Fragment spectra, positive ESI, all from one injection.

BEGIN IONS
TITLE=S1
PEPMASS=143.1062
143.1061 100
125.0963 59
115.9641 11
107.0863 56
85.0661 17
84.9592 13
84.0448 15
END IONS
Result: C8H15O2+; most likely C8H14O2 as [M+H]+. No structure assigned. tR 0.8 min.
Peak assignments: 143.1061 = precursor; 125.0963 = C8H13O+ loss of H2O; 107.0863 = C8H11+ loss of 2 H2O

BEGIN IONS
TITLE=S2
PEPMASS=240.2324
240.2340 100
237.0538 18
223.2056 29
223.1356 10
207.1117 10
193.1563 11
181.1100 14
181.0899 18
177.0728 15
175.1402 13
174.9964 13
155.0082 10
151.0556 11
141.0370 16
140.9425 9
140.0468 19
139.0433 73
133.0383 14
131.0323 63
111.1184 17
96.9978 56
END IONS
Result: Ion formula probably C15H30NO+. This scan alone may not settle the call. Much of the strong signal is not assigned to this ion. tR 1.0 min.

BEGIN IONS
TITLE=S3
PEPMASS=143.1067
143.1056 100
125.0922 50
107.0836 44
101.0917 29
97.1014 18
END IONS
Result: Ion formula probably C8H15O2+. This scan alone may not settle the call. tR 0.9 min.

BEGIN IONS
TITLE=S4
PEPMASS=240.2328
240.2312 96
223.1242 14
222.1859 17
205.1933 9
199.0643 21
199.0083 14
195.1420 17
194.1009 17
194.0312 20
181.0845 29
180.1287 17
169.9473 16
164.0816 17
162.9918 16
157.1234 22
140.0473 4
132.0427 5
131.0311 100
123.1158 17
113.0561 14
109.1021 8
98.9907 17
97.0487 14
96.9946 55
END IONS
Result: Ion formula probably C15H30NO+. This scan alone may not settle the call. Much of the strong signal is not assigned to this ion. tR 1.1 min.

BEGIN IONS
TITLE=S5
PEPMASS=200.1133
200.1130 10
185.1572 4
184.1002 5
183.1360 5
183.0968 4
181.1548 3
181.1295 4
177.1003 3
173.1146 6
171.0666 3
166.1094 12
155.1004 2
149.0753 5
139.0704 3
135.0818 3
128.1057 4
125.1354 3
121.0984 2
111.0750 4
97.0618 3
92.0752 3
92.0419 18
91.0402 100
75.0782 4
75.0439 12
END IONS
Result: Ion formula probably C6H18NO6+. This scan alone may not settle the call. tR 0.9 min.
Peak assignments: 200.1130 = precursor; 75.0439 = C3H7O2+

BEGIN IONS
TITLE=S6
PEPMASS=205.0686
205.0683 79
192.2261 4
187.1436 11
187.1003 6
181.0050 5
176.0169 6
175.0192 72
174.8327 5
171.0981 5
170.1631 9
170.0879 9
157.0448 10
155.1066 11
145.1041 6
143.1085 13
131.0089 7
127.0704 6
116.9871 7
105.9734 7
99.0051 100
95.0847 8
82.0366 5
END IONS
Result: Ion formula probably C6H14NaO6+. This scan alone may not settle the call. tR 1.3 min.

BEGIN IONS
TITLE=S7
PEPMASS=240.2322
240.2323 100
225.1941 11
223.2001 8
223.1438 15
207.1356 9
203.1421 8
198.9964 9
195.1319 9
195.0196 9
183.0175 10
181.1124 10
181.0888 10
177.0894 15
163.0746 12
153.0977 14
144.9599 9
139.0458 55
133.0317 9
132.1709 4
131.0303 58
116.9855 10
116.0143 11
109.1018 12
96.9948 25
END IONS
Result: Ion formula probably C15H30NO+. This scan alone may not settle the call. Much of the strong signal is not assigned to this ion. tR 1.1 min.

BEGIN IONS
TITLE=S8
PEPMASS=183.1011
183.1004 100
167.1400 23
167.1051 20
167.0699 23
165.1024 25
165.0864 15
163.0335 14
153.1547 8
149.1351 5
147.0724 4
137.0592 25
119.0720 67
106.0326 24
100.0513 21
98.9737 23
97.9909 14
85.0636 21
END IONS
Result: C10H15O3+; most likely C10H14O3 as [M+H]+. No structure assigned. tR 0.9 min.

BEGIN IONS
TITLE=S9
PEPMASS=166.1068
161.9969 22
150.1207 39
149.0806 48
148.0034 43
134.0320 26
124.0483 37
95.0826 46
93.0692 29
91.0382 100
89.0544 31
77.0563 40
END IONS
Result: Precursor loses NH3 to 149.0806. Fragments with one fitting formula: 91.0382 C3H7O3+. No formula scored well. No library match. tR 0.8 min.

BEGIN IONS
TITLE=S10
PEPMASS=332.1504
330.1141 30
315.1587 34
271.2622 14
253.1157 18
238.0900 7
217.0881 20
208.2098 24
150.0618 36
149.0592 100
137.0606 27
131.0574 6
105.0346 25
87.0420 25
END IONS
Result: Ion formula probably C18H22NO5+. This scan alone may not settle the call. tR 1.1 min.

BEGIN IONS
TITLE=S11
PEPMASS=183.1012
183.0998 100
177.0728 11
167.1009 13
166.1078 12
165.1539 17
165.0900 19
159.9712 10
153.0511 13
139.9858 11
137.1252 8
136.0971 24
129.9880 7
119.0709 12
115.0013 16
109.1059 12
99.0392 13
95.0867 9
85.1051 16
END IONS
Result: C10H15O3+; most likely C10H14O3 as [M+H]+. No structure assigned. tR 0.8 min.

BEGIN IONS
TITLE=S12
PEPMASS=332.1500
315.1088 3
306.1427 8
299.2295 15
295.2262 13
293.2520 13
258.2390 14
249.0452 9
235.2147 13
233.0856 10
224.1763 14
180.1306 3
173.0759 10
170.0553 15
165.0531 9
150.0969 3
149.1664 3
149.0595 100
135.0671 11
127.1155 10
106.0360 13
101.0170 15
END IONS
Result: Ion formula probably C18H22NO5+. This scan alone may not settle the call. Much of the strong signal is not assigned to this ion. tR 1.2 min.

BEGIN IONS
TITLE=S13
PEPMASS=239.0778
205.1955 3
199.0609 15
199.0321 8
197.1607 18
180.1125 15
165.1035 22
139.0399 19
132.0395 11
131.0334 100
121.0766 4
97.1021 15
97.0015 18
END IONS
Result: Tentative formulas, best first: C9H11N4O4+ (score 0.10, explains 40%). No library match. tR 1.0 min.

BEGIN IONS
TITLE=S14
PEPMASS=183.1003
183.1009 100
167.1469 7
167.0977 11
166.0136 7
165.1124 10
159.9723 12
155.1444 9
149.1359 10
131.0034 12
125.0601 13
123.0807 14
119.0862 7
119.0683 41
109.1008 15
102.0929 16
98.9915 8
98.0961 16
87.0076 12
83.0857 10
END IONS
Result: Ion formula probably C10H15O3+. This scan alone may not settle the call. tR 1.0 min.

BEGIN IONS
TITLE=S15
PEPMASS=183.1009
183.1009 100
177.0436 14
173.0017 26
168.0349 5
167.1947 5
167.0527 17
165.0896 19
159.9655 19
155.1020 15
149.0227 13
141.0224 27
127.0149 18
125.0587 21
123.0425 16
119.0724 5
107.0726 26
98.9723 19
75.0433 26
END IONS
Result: Ion formula probably C10H15O3+. tR 0.9 min.

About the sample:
Acquired on: maXis
Sample: run type: blank
Dataset: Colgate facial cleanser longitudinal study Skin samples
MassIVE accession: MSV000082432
